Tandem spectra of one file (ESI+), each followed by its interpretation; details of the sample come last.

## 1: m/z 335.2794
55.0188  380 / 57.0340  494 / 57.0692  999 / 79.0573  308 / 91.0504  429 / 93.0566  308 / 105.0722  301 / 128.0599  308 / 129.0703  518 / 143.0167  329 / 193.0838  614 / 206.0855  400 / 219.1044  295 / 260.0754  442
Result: Ion formula probably C18H39O5+. This scan alone may not settle the call. Some main peaks are unassigned, so the spectrum may be mixed. RT = 2.4 min

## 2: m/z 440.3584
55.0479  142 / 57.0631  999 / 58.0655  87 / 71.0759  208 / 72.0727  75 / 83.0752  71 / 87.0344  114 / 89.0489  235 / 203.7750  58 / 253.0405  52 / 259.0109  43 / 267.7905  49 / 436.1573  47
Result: Ion formula probably C22H50NO7+. This scan alone may not settle the call. Some main peaks are unassigned, so the spectrum may be mixed. RT = 2.3 min

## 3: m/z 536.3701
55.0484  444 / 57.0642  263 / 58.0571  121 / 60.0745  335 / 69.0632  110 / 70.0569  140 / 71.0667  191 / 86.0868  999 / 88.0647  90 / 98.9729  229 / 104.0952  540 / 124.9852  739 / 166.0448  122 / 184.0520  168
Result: Composition C27H55NO7P+; not identified further. This scan alone may not settle the call. Some main peaks are unassigned, so the spectrum may be mixed. RT = 2.3 min

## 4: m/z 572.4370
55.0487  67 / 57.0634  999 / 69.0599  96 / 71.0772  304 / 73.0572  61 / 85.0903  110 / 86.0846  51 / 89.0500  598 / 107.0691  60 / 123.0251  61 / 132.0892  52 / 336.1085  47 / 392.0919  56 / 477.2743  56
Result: Composition C28H62NO10+; not identified further. This scan alone may not settle the call. Some main peaks are unassigned, so the spectrum may be mixed. RT = 2.3 min

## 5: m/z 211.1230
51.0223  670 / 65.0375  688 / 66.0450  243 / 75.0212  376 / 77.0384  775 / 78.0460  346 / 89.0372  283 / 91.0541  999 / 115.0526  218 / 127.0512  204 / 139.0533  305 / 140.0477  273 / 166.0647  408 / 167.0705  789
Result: Ion C14H15N2+, likely [M+H]+ of C14H14N2; structure open. RT = 1.8 min.
Structure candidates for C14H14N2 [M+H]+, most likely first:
- N,N-diphenylaziridin-1-amine, c1ccc(N(c2ccccc2)N2CC2)cc1 0.07
- 2-ethenyl-1,1-diphenylhydrazine, C=CNN(c1ccccc1)c1ccccc1 0.05
- none of these 0.88
Assigned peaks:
- 51.0223: C4H3+
- 65.0375: C5H5+
- 77.0384: C6H5+
- 89.0372: C7H5+
- 91.0541: C7H7+
- 115.0526: C9H7+
- 139.0533: C11H7+
- 140.0477: C10H6N+
- 166.0647: C12H8N+

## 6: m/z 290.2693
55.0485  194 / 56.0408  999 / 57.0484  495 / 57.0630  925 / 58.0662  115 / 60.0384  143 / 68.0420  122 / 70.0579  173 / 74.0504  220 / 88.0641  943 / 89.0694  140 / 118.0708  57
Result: Ion formula probably C16H36NO3+. This scan alone may not settle the call. Some main peaks are unassigned, so the spectrum may be mixed. RT = 1.9 min

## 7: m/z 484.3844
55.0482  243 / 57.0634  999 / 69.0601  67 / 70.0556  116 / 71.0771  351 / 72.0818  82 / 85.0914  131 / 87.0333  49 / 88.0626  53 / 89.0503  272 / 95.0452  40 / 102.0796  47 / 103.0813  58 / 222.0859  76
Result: Ion formula probably C24H54NO8+. This scan alone may not settle the call. Some main peaks are unassigned, so the spectrum may be mixed. RT = 2.3 min

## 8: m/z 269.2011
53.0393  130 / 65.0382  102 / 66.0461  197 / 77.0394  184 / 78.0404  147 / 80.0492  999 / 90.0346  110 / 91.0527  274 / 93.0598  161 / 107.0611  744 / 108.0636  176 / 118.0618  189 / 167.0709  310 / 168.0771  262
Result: Likely 6PPD, CC(C)CC(C)Nc1ccc(Nc2ccccc2)cc1 (C18H24N2, [M+H]+). Class: Organonitrogen compounds. RT = 1.8 min.
Structure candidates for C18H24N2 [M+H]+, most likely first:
- 6PPD, CC(C)CC(C)Nc1ccc(Nc2ccccc2)cc1 0.85
- 4-N-hexan-2-yl-1-N-phenylbenzene-1,4-diamine, CCCCC(C)Nc1ccc(Nc2ccccc2)cc1 0.04
- none of these 0.11
Assigned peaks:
- 53.0393: C4H5+
- 65.0382: C5H5+
- 77.0394: C6H5+ phenyl
- 80.0492: C5H6N+
- 90.0346: C6H4N+
- 91.0527: C7H7+
- 107.0611: C6H7N2+

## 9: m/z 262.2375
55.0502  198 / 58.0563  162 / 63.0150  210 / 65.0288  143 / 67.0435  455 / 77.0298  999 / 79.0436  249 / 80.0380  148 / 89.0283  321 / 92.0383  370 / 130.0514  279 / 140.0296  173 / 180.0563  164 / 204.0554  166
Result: Composition C14H32NO3+; not identified further. This scan alone may not settle the call. Some main peaks are unassigned, so the spectrum may be mixed. RT = 1.4 min

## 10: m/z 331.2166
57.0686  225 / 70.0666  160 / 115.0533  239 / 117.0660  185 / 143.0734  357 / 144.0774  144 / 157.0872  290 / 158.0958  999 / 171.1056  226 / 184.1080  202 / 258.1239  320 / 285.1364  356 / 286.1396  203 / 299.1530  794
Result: [M]+ of C23H27N2; best candidate, uncertain: CN1C(=CC2=[N+](C)c3ccccc3C2(C)C)C(C)(C)c2ccccc21. RT = 1.7 min

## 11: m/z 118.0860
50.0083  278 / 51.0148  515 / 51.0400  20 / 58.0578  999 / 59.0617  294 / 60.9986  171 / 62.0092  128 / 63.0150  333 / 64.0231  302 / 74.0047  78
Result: Composition C5H12NO2+; not identified further. This scan alone may not settle the call. Some main peaks are unassigned, so the spectrum may be mixed. RT = 1.6 min

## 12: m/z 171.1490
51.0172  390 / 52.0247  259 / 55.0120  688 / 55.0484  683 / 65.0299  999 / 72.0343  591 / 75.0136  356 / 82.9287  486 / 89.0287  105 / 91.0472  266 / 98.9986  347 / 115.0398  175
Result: Composition C9H19N2O+; not identified further. This scan alone may not settle the call. Some main peaks are unassigned, so the spectrum may be mixed. RT = 1.5 min

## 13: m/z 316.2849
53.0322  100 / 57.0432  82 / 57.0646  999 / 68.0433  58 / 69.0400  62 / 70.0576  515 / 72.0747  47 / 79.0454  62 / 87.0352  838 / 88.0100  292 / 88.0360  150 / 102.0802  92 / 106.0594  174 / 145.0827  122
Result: Ion formula probably C18H38NO3+. This scan alone may not settle the call. Some main peaks are unassigned, so the spectrum may be mixed. RT = 2.1 min

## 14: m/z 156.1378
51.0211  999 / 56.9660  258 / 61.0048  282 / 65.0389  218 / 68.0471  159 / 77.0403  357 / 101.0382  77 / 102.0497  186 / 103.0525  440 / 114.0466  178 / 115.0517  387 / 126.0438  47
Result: Ion formula probably C9H18NO+. Some main peaks are unassigned, so the spectrum may be mixed. RT = 1.5 min

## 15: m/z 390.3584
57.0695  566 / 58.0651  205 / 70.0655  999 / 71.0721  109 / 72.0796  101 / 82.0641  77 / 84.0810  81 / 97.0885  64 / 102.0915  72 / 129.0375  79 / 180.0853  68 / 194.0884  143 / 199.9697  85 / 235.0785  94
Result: Ion formula probably C22H48NO4+. RT = 2.2 min.
Structure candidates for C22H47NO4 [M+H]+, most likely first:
- CCCCCCCCCCCCCCN(CCOCCO)CCOCCO 0.28
- none of these 0.72
Assigned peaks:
- 57.0695: C4H9+
- 58.0651: C3H8N+
- 70.0655: C4H8N+
- 72.0796: C4H10N+
- 82.0641: C5H8N+
- 84.0810: C5H10N+
- 102.0915: C5H12NO+

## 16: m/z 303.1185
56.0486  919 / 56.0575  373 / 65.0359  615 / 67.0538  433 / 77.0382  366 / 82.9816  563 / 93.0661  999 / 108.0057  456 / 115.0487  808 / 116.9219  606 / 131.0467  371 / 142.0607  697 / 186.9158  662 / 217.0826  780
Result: Low-mass fragments fit 115.0487 C4H7N2O2+, 56.0486 C3H6N+. Candidate ion formulas, none certain: C13H15N6O3+, score 0.15; C12H19N2O7+, score 0.11. RT = 1.5 min

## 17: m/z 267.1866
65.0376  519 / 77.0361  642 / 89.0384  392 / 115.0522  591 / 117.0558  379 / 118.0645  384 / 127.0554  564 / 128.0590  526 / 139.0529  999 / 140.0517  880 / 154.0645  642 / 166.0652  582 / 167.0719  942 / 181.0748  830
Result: Reads as calcium adduct ion (CaC14H29NO+). RT = 1.7 min

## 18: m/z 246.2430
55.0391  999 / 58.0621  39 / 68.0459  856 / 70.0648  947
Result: Ion formula probably C14H32NO2+. Some main peaks are unassigned, so the spectrum may be mixed. RT = 1.7 min

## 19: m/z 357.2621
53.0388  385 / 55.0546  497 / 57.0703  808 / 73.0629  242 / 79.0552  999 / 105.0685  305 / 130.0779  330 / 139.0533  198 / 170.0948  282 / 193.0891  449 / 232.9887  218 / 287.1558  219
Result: Composition C20H37O5+; not identified further. This scan alone may not settle the call. RT = 2.4 min.
Structure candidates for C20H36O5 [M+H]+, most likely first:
- 13,14-dihydro Prostaglandin E1, CCCCCC(O)CCC1C(O)CC(=O)C1CCCCCCC(=O)O 0.13
- none of these 0.87
Assigned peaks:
- 53.0388: C4H5+
- 55.0546: C4H7+
- 57.0703: C4H9+
- 79.0552: C6H7+
- 105.0685: C8H9+
- 139.0533: C11H7+

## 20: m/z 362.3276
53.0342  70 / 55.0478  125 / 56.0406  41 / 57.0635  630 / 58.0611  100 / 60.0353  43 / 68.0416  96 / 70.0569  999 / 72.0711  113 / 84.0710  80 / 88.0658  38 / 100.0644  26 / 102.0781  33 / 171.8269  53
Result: Ion formula probably C20H44NO4+. This scan alone may not settle the call. Some main peaks are unassigned, so the spectrum may be mixed. RT = 1.9 min

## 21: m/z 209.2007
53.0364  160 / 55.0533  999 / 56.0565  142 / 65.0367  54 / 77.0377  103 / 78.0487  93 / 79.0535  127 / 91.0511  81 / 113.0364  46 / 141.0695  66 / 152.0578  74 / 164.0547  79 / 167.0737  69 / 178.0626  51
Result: Composition C13H25N2+; not identified further. This scan alone may not settle the call. RT = 1.5 min.
Structure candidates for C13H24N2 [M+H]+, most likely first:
- N,N'-dicyclohexylmethanimidamide, C(=NC1CCCCC1)NC1CCCCC1 0.11
- none of these 0.89
Assigned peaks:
- 55.0533: C4H7+
- 77.0377: C6H5+
- 79.0535: C6H7+

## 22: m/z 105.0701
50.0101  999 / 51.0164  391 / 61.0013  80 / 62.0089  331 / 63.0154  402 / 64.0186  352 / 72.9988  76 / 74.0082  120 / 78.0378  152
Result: Composition C8H9+; not identified further. Some main peaks are unassigned, so the spectrum may be mixed. RT = 2.3 min

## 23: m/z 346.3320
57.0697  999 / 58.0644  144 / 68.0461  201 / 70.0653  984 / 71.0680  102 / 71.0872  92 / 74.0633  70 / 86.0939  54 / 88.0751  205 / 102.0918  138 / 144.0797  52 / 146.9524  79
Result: Ion C20H44NO3+, likely [M+H]+ of C20H43NO3; structure open. RT = 2.2 min.
Structure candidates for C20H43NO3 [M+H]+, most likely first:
- 2-[2-(2-hydroxyethoxy)ethyl-tetradecylamino]ethanol, CCCCCCCCCCCCCCN(CCO)CCOCCO 0.44
- 2-[2-hydroxyethyl(2-tetradecoxyethyl)amino]ethanol, CCCCCCCCCCCCCCOCCN(CCO)CCO 0.25
- none of these 0.31
Assigned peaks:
- 57.0697: C4H9+
- 58.0644: C3H8N+
- 70.0653: C4H8N+
- 88.0751: C4H10NO+
- 102.0918: C5H12NO+

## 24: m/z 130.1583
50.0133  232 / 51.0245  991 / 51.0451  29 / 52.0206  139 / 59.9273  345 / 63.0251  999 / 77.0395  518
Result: Ion formula probably C8H20N+. This scan alone may not settle the call. Some main peaks are unassigned, so the spectrum may be mixed. RT = 1.6 min

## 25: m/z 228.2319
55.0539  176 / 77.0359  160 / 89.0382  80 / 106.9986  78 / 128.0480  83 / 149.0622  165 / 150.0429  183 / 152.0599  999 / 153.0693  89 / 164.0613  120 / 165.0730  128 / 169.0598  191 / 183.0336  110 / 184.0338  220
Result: Ion formula probably C14H30NO+. Another ion of the same compound would help confirm this. Some main peaks are unassigned, so the spectrum may be mixed. RT = 1.7 min

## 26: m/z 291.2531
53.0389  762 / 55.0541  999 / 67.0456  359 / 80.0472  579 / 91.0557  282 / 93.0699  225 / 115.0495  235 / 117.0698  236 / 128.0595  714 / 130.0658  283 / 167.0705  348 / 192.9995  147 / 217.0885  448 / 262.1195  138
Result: Ion formula probably C16H35O4+. This scan alone may not settle the call. Some main peaks are unassigned, so the spectrum may be mixed. RT = 2.4 min

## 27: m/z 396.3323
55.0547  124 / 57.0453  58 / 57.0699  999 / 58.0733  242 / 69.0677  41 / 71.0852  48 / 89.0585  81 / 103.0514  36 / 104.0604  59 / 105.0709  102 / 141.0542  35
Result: Ion formula probably C20H46NO6+. RT = 2.3 min.
Structure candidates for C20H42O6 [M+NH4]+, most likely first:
- 2-[2-[2-[2-(2-decoxyethoxy)ethoxy]ethoxy]ethoxy]ethanol, CCCCCCCCCCOCCOCCOCCOCCOCCO 0.16
- CCCCC(CC)CCCOCCOCCOCCOCCOCCO 0.06
- CCCCCCC(C)CCOCCOCCOCCOCCOCCO 0.04
- none of these 0.74
Assigned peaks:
- 55.0547: C4H7+
- 57.0699: C4H9+
- 71.0852: C5H11+
- 89.0585: C4H9O2+
- 105.0709: C8H9+

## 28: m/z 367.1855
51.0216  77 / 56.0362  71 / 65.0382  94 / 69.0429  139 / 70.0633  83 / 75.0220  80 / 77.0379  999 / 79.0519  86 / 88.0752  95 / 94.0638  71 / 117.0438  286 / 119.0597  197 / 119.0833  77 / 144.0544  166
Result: Low-mass fragments fit 88.0752 C4H10NO+, 70.0633 C4H8N+, 69.0429 C3H5N2+. RT = 1.6 min

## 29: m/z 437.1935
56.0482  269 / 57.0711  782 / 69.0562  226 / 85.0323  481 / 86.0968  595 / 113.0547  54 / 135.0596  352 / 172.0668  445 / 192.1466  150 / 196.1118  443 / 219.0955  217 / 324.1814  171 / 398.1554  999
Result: Low-mass fragments fit 86.0968 C5H12N+, 57.0711 C4H9+, 56.0482 C3H6N+. RT = 2.2 min

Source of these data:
Sample origin: Antarctic bacteria
MS platform: Agilent QTOF
Sample metadata: medium: ES; treatment: sodium nitroprusside (SNP)
Project: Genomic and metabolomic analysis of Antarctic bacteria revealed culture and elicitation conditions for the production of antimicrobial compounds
Keywords: Metabolome, Antarctic, Bacteria
